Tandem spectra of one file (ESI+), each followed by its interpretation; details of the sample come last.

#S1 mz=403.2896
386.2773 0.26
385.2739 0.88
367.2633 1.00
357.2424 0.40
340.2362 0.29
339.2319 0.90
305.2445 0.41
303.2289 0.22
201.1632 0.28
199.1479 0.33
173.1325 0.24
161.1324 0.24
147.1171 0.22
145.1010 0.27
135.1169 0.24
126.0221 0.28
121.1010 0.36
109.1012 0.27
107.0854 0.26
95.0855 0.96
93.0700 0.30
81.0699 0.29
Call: Fragments with one fitting formula: 173.1325 C13H17+, 161.1324 C12H17+, 147.1171 C11H15+, 145.1010 C11H13+, 135.1169 C10H15+, 121.1010 C9H13+, 109.1012 C8H13+, 107.0854 C8H11+, 95.0855 C7H11+, 93.0700 C7H9+, 81.0699 C6H9+. No confident formula. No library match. RT = 4.4 min

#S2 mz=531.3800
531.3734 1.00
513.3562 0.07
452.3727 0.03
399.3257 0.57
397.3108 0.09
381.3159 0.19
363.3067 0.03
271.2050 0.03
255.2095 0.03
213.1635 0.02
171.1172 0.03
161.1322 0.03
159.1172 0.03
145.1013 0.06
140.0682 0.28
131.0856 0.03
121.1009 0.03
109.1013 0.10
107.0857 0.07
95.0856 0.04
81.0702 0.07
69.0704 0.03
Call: Fragments with one fitting formula: 171.1172 C13H15+, 159.1172 C12H15+, 145.1013 C11H13+, 121.1009 C9H13+, 109.1013 C8H13+, 107.0857 C8H11+, 95.0856 C7H11+, 81.0702 C6H9+. No confident formula. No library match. RT = 4.4 min

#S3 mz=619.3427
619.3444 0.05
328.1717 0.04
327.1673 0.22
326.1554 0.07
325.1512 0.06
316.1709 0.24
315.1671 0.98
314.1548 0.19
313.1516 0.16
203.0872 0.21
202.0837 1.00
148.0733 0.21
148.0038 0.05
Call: Likely Stercobilinogen, CCC1C(=O)NC(Cc2[nH]c(Cc3[nH]c(CC4NC(=O)C(C)C4CC)c(C)c3CCC(=O)O)c(CCC(=O)O)c2C)C1C (C33H48N4O6, [M+Na]+). RT = 4.5 min.
Possible structures for C33H48N4O6 [M+Na]+ (probability): Stercobilinogen, CCC1C(=O)NC(Cc2[nH]c(Cc3[nH]c(CC4NC(=O)C(C)C4CC)c(C)c3CCC(=O)O)c(CCC(=O)O)c2C)C1C (0.75) | none of these (0.25)
Fragment ions: 148.0733: C7H11NNaO+ | 314.1548: C22H20NO+ | 619.3444: C33H48N4NaO6+ precursor

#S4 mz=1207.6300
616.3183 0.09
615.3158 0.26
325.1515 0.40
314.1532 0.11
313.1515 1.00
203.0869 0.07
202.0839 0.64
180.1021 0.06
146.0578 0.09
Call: Ion formula probably C66H88N8NaO12+. RT = 4.5 min.
Possible structures for C33H44N4O6 [2M+Na]+ (probability): Urobilinogen, CCC1=C(C)C(Cc2[nH]c(Cc3[nH]c(CC4NC(=O)C(C)=C4CC)c(C)c3CCC(=O)O)c(CCC(=O)O)c2C)NC1=O (0.30) | none of these (0.70)
Fragment ions: 146.0578: C7H9NNaO+ | 180.1021: C10H14NO2+

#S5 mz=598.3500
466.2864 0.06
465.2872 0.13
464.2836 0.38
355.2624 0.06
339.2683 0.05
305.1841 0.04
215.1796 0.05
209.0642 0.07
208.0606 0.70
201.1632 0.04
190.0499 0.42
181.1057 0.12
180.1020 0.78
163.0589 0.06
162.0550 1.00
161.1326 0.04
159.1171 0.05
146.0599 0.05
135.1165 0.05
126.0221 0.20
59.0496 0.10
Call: Fragments with one fitting formula: 59.0496 C3H7O+. Candidate ion formulas, none certain: C31H53NO8P+ (score 0.28, explains 100%). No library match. RT = 4.6 min

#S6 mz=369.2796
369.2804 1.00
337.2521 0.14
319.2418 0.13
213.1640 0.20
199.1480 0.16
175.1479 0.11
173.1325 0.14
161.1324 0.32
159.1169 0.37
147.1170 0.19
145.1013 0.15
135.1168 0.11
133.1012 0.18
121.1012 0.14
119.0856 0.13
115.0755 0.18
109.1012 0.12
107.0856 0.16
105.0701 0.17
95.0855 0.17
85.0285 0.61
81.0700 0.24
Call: C25H37O2+; most likely C25H40O4 as [M+H-2H2O]+. No structure assigned. Likely class: Steroids and steroid derivatives. RT = 4.6 min.
Fragment ions: 81.0700: C6H9+ | 85.0285: C4H5O2+ | 95.0855: C7H11+ | 105.0701: C8H9+ | 107.0856: C8H11+ | 109.1012: C8H13+ | 115.0755: C6H11O2+ | 119.0856: C9H11+ | 121.1012: C9H13+ | 133.1012: C10H13+ | 135.1168: C10H15+ | 145.1013: C11H13+ | 147.1170: C11H15+ | 159.1169: C12H15+ | 161.1324: C12H17+ | 173.1325: C13H17+ (C12H20O2 lost) | 175.1479: C13H19+ (C12H18O2 lost) | 199.1480: C15H19+ (C10H18O2 lost) | 213.1640: C16H21+ (C9H16O2 lost) | 319.2418: C24H31+ (CH6O2 lost) | 337.2521: C24H33O+ (CH4O lost) | 369.2804: C25H37O2+ precursor

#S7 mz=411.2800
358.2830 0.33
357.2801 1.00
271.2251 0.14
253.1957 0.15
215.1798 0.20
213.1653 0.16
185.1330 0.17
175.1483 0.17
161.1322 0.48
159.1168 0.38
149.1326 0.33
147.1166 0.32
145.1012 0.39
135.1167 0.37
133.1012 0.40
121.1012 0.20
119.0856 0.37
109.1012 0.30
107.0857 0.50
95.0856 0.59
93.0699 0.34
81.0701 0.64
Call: Fragments with one fitting formula: 161.1322 C12H17+, 159.1168 C12H15+, 149.1326 C11H17+, 147.1166 C11H15+, 145.1012 C11H13+, 135.1167 C10H15+, 133.1012 C10H13+, 121.1012 C9H13+, 119.0856 C9H11+, 109.1012 C8H13+, 107.0857 C8H11+, 95.0856 C7H11+, 93.0699 C7H9+, 81.0701 C6H9+. No confident formula. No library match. RT = 4.6 min

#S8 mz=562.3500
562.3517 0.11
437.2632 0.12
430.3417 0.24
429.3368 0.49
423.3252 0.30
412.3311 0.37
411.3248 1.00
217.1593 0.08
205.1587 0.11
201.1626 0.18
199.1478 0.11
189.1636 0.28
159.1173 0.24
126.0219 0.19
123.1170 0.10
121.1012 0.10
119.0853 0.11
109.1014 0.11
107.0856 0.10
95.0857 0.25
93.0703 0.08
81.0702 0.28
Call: Fragments with one fitting formula: 159.1173 C12H15+, 123.1170 C9H15+, 121.1012 C9H13+, 119.0853 C9H11+, 109.1014 C8H13+, 107.0856 C8H11+, 95.0857 C7H11+, 93.0703 C7H9+, 81.0702 C6H9+. Candidate ion formulas, none certain: C28H53NO8P+ (score 0.30, explains 100%). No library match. RT = 4.7 min

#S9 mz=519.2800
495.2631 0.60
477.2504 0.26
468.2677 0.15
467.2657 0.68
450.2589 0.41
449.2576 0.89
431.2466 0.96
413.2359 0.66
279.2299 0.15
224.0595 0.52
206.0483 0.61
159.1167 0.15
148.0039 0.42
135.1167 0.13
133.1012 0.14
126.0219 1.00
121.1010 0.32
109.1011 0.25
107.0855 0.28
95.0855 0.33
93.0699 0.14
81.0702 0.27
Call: Fragments with one fitting formula: 159.1167 C12H15+, 135.1167 C10H15+, 133.1012 C10H13+, 121.1010 C9H13+, 109.1011 C8H13+, 107.0855 C8H11+, 95.0855 C7H11+, 93.0699 C7H9+, 81.0702 C6H9+. No confident formula. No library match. RT = 4.7 min

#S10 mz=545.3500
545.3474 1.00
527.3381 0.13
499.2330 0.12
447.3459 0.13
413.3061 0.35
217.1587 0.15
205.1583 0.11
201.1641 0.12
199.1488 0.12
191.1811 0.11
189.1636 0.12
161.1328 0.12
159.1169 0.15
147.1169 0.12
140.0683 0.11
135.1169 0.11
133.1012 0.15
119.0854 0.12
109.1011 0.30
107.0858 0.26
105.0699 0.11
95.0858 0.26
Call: Neutral losses: H2O to 527.3381, C5H8O4 to 413.3061. Candidate ion formulas, none certain: C32H49O7+ (score 0.58, explains 87%). If C32H49O7+: main product ions: 527.3381 C32H47O6+, 447.3459 C28H47O4+, 413.3061 C27H41O3+, 217.1587 C15H21O+, 205.1583 C14H21O+, 201.1641 C15H21+, 199.1488 C15H19+, 189.1636 C14H21+, 161.1328 C12H17+, 159.1169 C12H15+, 147.1169 C11H15+, 135.1169 C10H15+, 133.1012 C10H13+, 119.0854 C9H11+, 109.1011 C8H13+, 107.0858 C8H11+, 105.0699 C8H9+, 95.0858 C7H11+. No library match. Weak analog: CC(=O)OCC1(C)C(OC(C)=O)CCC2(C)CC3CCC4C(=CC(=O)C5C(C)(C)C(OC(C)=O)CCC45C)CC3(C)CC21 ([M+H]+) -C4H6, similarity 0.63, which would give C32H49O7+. RT = 4.7 min

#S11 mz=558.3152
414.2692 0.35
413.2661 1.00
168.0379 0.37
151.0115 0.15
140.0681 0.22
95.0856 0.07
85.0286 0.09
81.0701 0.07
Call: Fragments with one fitting formula: 95.0856 C7H11+, 85.0286 C4H5O2+, 81.0701 C6H9+. No confident formula. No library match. RT = 4.8 min

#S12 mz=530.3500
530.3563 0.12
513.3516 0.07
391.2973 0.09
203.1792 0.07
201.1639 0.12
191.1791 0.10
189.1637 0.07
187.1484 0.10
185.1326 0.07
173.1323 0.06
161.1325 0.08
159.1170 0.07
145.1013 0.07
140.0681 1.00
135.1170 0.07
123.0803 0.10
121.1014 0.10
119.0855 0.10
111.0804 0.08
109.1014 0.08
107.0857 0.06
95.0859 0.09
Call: Fragments with one fitting formula: 173.1323 C13H17+, 161.1325 C12H17+, 159.1170 C12H15+, 145.1013 C11H13+, 135.1170 C10H15+, 121.1014 C9H13+, 119.0855 C9H11+, 109.1014 C8H13+, 107.0857 C8H11+, 95.0859 C7H11+. No confident formula. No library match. RT = 4.8 min

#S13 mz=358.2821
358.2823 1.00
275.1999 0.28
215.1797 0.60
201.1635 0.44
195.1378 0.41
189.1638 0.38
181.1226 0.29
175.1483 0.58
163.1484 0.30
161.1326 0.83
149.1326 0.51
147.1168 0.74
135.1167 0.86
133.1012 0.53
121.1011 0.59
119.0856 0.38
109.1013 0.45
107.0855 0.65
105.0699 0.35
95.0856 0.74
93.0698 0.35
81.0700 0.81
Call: Fragments with one fitting formula: 163.1484 C12H19+, 161.1326 C12H17+, 149.1326 C11H17+, 147.1168 C11H15+, 135.1167 C10H15+, 133.1012 C10H13+, 121.1011 C9H13+, 119.0856 C9H11+, 109.1013 C8H13+, 107.0855 C8H11+, 105.0699 C8H9+, 95.0856 C7H11+, 93.0698 C7H9+, 81.0700 C6H9+. No confident formula. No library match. RT = 4.8 min

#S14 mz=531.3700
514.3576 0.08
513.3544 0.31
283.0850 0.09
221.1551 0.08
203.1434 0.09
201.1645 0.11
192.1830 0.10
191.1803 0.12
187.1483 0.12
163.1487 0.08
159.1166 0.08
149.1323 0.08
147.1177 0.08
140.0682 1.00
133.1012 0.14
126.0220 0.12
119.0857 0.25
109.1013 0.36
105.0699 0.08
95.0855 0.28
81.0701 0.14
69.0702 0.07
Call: Fragments with one fitting formula: 163.1487 C12H19+, 159.1166 C12H15+, 149.1323 C11H17+, 147.1177 C11H15+, 133.1012 C10H13+, 119.0857 C9H11+, 109.1013 C8H13+, 105.0699 C8H9+, 95.0855 C7H11+, 81.0701 C6H9+, 69.0702 C5H9+. No confident formula. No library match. RT = 4.8 min

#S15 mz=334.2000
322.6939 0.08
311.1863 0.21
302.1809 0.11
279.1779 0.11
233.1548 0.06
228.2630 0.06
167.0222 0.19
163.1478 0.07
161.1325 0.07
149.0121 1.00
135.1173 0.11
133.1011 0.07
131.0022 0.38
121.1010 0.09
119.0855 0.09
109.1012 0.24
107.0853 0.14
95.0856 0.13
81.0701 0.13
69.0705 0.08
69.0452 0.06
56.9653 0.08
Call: Fragments with one fitting formula: 163.1478 C12H19+, 161.1325 C12H17+, 135.1173 C10H15+, 133.1011 C10H13+, 121.1010 C9H13+, 119.0855 C9H11+, 109.1012 C8H13+, 107.0853 C8H11+, 95.0856 C7H11+, 81.0701 C6H9+, 69.0705 C5H9+, 69.0452 C3H5N2+. No confident formula. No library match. RT = 4.8 min

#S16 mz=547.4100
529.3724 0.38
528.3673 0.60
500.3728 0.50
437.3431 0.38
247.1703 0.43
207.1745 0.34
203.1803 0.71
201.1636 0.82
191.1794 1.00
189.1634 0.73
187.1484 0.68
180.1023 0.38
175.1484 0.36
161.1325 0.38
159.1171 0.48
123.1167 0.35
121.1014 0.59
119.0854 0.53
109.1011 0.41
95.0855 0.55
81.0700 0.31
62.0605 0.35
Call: Fragments with one fitting formula: 161.1325 C12H17+, 159.1171 C12H15+, 123.1167 C9H15+, 121.1014 C9H13+, 119.0854 C9H11+, 109.1011 C8H13+, 95.0855 C7H11+, 81.0700 C6H9+, 62.0605 C2H8NO+. Candidate ion formulas, none certain: C32H55N2O5+ (score 0.25, explains 95%). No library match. RT = 4.8 min

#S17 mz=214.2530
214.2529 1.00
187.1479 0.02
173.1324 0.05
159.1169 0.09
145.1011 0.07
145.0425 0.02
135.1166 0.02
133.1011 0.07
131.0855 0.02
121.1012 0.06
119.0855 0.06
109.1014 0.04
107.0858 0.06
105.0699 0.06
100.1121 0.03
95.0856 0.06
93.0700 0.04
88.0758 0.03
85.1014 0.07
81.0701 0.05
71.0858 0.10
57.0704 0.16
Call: C14H32N+; most likely C14H31N as [M+H]+. No structure assigned. RT = 4.9 min

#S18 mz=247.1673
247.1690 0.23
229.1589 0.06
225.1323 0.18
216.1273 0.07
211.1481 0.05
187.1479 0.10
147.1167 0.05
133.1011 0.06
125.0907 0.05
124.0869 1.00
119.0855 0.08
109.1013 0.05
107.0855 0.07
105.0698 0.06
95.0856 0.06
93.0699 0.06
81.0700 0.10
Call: The ion at 124.0869 would be the monomer if this is a proton-bound dimer. Fragments with one fitting formula: 133.1011 C10H13+, 119.0855 C9H11+, 107.0855 C8H11+, 105.0698 C8H9+, 95.0856 C7H11+, 93.0699 C7H9+, 81.0700 C6H9+. No confident formula. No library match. RT = 4.9 min

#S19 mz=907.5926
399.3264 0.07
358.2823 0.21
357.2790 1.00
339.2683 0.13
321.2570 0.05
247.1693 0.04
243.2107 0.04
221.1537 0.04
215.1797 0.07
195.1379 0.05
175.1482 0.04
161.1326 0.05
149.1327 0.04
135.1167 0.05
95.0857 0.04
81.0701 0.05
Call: Fragments with one fitting formula: 135.1167 C10H15+, 81.0701 C6H9+. No confident formula. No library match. RT = 5.0 min

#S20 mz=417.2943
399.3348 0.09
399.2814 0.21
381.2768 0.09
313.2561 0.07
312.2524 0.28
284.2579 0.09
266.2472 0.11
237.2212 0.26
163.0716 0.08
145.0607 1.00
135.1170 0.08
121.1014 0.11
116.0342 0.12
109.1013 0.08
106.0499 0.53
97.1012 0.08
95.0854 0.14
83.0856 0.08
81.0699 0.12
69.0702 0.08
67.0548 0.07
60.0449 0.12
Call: C21H41N2O6+; most likely C21H40N2O6 as [M+H]+. No structure assigned. A better scan would help confirm this. RT = 5.1 min.
Possible structures for C21H40N2O6 [M+H]+ (probability): CCCCCCCCCCCCCC(O)CC(=O)NCC(=O)NC(CO)C(=O)O (in silico) (0.11) | CC(C)CCCCCCCCCCC(O)CC(=O)NCC(=O)NC(CO)C(=O)O (in silico) (0.04) | none of these (0.85)
Fragment ions: 60.0449: C2H6NO+ | 67.0548: C5H7+ | 69.0702: C5H9+ | 81.0699: C6H9+ | 83.0856: C6H11+ | 95.0854: C7H11+ | 97.1012: C7H13+ | 106.0499: C3H8NO3+ | 109.1013: C8H13+ | 116.0342: C4H6NO3+ | 121.1014: C9H13+ | 135.1170: C10H15+ | 145.0607: C5H9N2O3+ | 163.0716: C5H11N2O4+ | 237.2212: C16H29O+ (C5H12N2O5 lost) | 266.2472: C17H32NO+ (C4H9NO5 lost) | 284.2579: C17H34NO2+ (C4H7NO4 lost) | 312.2524: C18H34NO3+ (C3H7NO3 lost) | 381.2768: C21H37N2O4+ (2 H2O lost)

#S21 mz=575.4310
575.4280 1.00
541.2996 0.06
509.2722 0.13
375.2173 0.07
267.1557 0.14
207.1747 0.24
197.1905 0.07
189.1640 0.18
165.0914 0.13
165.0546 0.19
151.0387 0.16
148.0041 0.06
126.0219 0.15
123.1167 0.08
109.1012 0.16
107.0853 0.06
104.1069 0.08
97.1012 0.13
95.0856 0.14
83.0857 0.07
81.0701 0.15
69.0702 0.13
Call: Fragments with one fitting formula: 123.1167 C9H15+, 109.1012 C8H13+, 107.0853 C8H11+, 104.1069 C5H14NO+, 97.1012 C7H13+, 95.0856 C7H11+, 83.0857 C6H11+, 81.0701 C6H9+, 69.0702 C5H9+. Commonly read as 104.1069 (choline), though other structures fit. No confident formula. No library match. RT = 5.1 min

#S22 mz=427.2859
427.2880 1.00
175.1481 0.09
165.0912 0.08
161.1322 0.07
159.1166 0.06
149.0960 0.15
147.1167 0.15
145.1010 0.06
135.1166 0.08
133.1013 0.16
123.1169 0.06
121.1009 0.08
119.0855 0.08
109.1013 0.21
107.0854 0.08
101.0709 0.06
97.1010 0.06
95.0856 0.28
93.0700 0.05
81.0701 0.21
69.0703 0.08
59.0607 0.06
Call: Fragments with one fitting formula: 161.1322 C12H17+, 159.1166 C12H15+, 147.1167 C11H15+, 145.1010 C11H13+, 135.1166 C10H15+, 133.1013 C10H13+, 123.1169 C9H15+, 121.1009 C9H13+, 119.0855 C9H11+, 109.1013 C8H13+, 107.0854 C8H11+, 101.0709 C4H9N2O+, 97.1010 C7H13+, 95.0856 C7H11+, 93.0700 C7H9+, 81.0701 C6H9+, 69.0703 C5H9+, 59.0607 C2H7N2+. No confident formula. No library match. RT = 5.2 min

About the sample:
Species: Mus musculus
Mass spectrometer: Q Exactive
Preparation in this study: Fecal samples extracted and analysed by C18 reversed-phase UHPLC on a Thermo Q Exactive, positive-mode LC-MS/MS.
Sample: material: feces; strain: C57BL/6N; treatment: control (no sleep disruption); time: day 4 of sleep disruption; latitude and longitude as deposited: 42.06 N, 87.67 W; method: C18 RP UHPLC, Q Exactive, positive mode; medium: high-fat diet
Study: ONR MouseStudy
